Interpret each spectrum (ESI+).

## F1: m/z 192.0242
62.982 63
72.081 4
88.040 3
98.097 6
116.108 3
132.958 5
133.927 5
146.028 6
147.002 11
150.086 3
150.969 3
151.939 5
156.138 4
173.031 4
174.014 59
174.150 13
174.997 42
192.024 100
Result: Losses from the precursor: H2O to 174.014, C5H7NO3 to 62.982. No formula scored well. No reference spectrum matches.

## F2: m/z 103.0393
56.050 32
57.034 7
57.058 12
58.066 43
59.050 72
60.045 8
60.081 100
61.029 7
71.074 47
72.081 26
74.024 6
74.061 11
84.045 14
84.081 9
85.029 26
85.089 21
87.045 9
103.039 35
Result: Best ion formula, uncertain: C4H7O3+. A better scan would help confirm this. Some main peaks are unassigned, so the spectrum may be mixed.

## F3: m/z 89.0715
72.045 100 C3H6NO+ (NH3 lost)
72.081 23
89.071 17 C3H9N2O+ precursor
Result: C3H9N2O+; most likely C3H8N2O as [M+H]+. No structure assigned.
Candidates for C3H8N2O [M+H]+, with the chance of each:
- 1,1-Dimethylurea, CN(C)C(N)=O: 0.07
- alaninamide, CC(N)C(N)=O: 0.04
- beta-alaninamide, NCCC(N)=O: 0.03
- other: 0.86

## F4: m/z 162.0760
55.055 6 C4H7+ (C2H5NO4 lost)
56.050 10 C3H6N+ (C3H6O4 lost)
57.070 13 C4H9+ (C2H3NO4 lost)
77.039 4
79.055 6
84.045 100 C4H6NO+ (C2H6O3 lost)
89.060 12 C4H9O2+ (C2H3NO2 lost)
95.050 8
98.060 7 C5H8NO+ (CH2O2 + H2O lost)
101.060 5 C5H9O2+ (CH3NO2 lost)
103.039 4 C4H7O3+ (C2H5NO lost)
116.071 69 C5H10NO2+ (CH2O2 lost)
130.050 33 C5H8NO3+ (CH4O lost)
133.028 41
135.044 39
144.066 4 C6H10NO3+ (H2O lost)
145.049 12 C6H9O4+ (NH3 lost)
162.077 13 C6H12NO4+ precursor
Result: [M+H]+ of C6H11NO4, probably Glutamic acid gamma methyl ester, COC(=O)CCC(N)C(=O)O.
Candidates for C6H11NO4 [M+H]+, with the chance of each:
- Glutamic acid gamma methyl ester, COC(=O)CCC(N)C(=O)O: 0.81
- other: 0.19

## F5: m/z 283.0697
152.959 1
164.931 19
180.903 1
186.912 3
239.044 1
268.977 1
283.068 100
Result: Reads as inorganic or metal-containing ion.

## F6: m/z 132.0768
86.097 3
87.056 4
90.055 100 C3H8NO2+ (CH2N2 lost)
91.059 3
114.066 2
132.077 65 C4H10N3O2+ precursor
Result: [M+H]+ of C4H9N3O2, probably Creatine, CN(CC(=O)O)C(=N)N.
Candidates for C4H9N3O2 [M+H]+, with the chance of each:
- Creatine, CN(CC(=O)O)C(=N)N: 0.88
- other: 0.12

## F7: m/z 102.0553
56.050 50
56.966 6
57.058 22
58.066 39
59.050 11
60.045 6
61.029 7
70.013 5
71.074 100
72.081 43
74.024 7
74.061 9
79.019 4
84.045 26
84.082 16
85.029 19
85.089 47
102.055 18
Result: Ion formula C4H8NO2+; adduct and structure open. May be an in-source fragment.

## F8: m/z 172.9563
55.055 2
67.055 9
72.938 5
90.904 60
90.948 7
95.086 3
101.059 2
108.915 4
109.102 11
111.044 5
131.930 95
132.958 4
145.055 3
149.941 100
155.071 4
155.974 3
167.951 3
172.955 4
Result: Reads as inorganic or metal-containing ion.

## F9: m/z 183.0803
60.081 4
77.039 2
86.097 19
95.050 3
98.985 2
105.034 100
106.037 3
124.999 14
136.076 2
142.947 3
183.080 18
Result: Losses from the precursor: C6H6 to 105.034. Small ions: 86.097 C5H12N+. No formula scored well. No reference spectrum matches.

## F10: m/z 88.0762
55.055 2
58.996 1
60.045 2
70.066 5 C4H8N+ (H2O lost)
71.013 2
71.050 2 C4H7O+ (NH3 lost)
72.045 47 C3H6NO+ (CH4 lost)
72.081 9
88.076 100 C4H10NO+ precursor
Result: C4H10NO+; most likely C4H9NO as [M+H]+. No structure assigned.
Candidates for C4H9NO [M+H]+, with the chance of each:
- Dimethylacetamide, CC(=O)N(C)C: 0.34
- Butyramide, CCCC(N)=O: 0.14
- Isobutyramide, CC(C)C(N)=O: 0.11
- 3-aminobut-3-en-1-ol, C=C(N)CCO: 0.04
- 3-iminobutan-1-ol, CC(=N)CCO: 0.04
- other: 0.33

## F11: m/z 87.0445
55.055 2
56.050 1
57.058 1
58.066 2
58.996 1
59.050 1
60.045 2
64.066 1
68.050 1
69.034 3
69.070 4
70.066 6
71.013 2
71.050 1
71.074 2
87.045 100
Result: Losses from the precursor: H2O to 69.034, CO to 59.050. Small ions: 71.013 C3H3O2+, 69.034 C4H5O+, 55.055 C4H7+. No formula scored well. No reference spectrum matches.

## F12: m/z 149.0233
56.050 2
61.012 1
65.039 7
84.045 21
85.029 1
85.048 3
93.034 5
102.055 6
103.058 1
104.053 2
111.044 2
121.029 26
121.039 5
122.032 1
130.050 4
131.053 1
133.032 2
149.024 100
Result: Ion formula C8H5O3+; adduct and structure open. May be an in-source fragment.

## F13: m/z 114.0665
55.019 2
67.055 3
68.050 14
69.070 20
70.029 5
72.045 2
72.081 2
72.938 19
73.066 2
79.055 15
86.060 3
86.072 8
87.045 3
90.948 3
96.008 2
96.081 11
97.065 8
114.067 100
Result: Ion formula C4H8N3O+; adduct and structure open.

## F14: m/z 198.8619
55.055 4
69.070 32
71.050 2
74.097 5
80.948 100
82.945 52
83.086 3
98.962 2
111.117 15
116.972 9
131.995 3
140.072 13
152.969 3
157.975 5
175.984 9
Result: No formula scored well. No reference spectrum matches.

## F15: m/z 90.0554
70.066 2
72.045 100 C3H6NO+ (H2O lost)
72.081 49
73.048 8
73.085 2
77.999 2
87.005 3
90.055 17 C3H8NO2+ precursor
Result: C3H8NO2+; most likely C3H7NO2 as [M+H]+. No structure assigned.
Candidates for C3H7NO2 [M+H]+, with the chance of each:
- Alanine, CC(N)C(=O)O: 0.23
- 1-amino-1-hydroxypropan-2-one, CC(=O)C(N)O: 0.04
- other: 0.73

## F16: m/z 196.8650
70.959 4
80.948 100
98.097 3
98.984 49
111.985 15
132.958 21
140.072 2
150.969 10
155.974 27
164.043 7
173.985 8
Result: Reads as inorganic or metal-containing ion.

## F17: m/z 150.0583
56.050 85 C3H6N+ (C2H6O2S lost)
61.011 34 C2H5S+ (C3H7NO2 lost)
65.039 11 C5H5+ (H7NO2S lost)
77.025 11
84.045 12 C4H6NO+ (CH6OS lost)
85.048 11
87.027 10 C4H7S+ (CH5NO2 lost)
90.904 11
93.034 8
102.055 31 C4H8NO2+ (CH4S lost)
104.053 100 C4H10NS+ (CH2O2 lost)
121.029 46
121.039 8
122.032 15
123.030 9
131.930 9
133.032 69 C5H9O2S+ (NH3 lost)
150.057 16
Result: [M+H]+ of C5H11NO2S, probably Methionine, CSCCC(N)C(=O)O.
Candidates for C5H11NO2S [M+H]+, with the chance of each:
- Methionine, CSCCC(N)C(=O)O: 0.88
- other: 0.12

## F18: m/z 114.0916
55.055 1 C4H7+ (C2H5NO lost)
67.055 1 C5H7+ (CH5NO lost)
68.050 5 C4H6N+ (C2H6O lost)
69.070 9 C5H9+ (CH3NO lost)
70.029 2 C3H4NO+ (C3H8 lost)
72.045 1 C3H6NO+ (C3H6 lost)
72.081 1 C4H10N+ (C2H2O lost)
72.938 7
73.066 1 C4H9O+ (C2H3N lost)
79.055 6 C6H7+ (H2O + NH3 lost)
86.060 1 C4H8NO+ (C2H4 lost)
86.072 4
90.948 1
95.050 1
96.008 1
96.081 4 C6H10N+ (H2O lost)
97.065 2 C6H9O+ (NH3 lost)
114.091 100 C6H12NO+ precursor
Result: Tentatively Caprolactam, OC1=NCCCCC1 (C6H11NO, [M+H]+).
Candidates, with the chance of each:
- Caprolactam, OC1=NCCCCC1 as [M+H]+: 0.67
- Aminocaproic acid, NCCCCCC(=O)O as [M+H-H2O]+: 0.04
- other: 0.29

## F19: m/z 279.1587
57.071 9 C4H9+
149.024 100 C8H5O3+ (C8H18O lost)
150.027 3
158.922 3
180.903 16
Result: [M+H]+ of C16H22O4; a weak lead is Dibutyl phthalate, CCCCOC(=O)c1ccccc1C(=O)OCCCC or something close to it.
Candidates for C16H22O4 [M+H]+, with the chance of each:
- Dibutyl phthalate, CCCCOC(=O)c1ccccc1C(=O)OCCCC: 0.68
- Diisobutyl phthalate, CC(C)COC(=O)c1ccccc1C(=O)OCC(C)C: 0.09
- other: 0.23

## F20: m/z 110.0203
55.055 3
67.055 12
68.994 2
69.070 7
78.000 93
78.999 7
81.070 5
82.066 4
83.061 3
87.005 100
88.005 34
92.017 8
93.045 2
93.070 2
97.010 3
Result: Likely magnesium adduct ion: MgC2H4N3O+.

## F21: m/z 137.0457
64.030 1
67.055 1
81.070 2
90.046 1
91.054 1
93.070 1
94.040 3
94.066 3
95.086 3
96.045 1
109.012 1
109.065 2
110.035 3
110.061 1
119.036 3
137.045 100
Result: C5H5N4O+; most likely C5H4N4O as [M+H]+. No structure assigned.

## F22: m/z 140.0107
69.034 10 C4H5O+ (H2KNO lost)
80.948 35
81.045 7
82.945 35
84.082 8
94.066 6
95.086 6
97.065 4
98.962 5
98.985 100 C2H4KO2+ (C2H3N lost)
111.878 4
112.075 4
116.972 20
122.071 5
Result: C4H7KNO2+; most likely C4H7NO2 as [M+K]+. No structure assigned. Another ion of the same compound would help confirm this.

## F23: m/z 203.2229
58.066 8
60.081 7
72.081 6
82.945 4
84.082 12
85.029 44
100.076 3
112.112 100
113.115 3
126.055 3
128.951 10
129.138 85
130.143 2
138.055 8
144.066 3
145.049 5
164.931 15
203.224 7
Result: Best ion formula, uncertain: C10H27N4+. The call may need more than this one scan. Some main peaks are unassigned, so the spectrum may be mixed.

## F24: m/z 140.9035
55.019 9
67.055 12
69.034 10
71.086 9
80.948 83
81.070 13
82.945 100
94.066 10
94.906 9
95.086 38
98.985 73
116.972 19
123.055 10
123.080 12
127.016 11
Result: Reads as inorganic or metal-containing ion. A better scan would help confirm this.

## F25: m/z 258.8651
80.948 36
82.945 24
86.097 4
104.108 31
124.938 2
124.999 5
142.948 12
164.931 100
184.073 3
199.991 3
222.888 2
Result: Reads as inorganic or metal-containing ion.

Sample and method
Source given for the study: Rattus norvegicus
Instrument: Thermo Q Exactive HF-X Orbitrap
Method: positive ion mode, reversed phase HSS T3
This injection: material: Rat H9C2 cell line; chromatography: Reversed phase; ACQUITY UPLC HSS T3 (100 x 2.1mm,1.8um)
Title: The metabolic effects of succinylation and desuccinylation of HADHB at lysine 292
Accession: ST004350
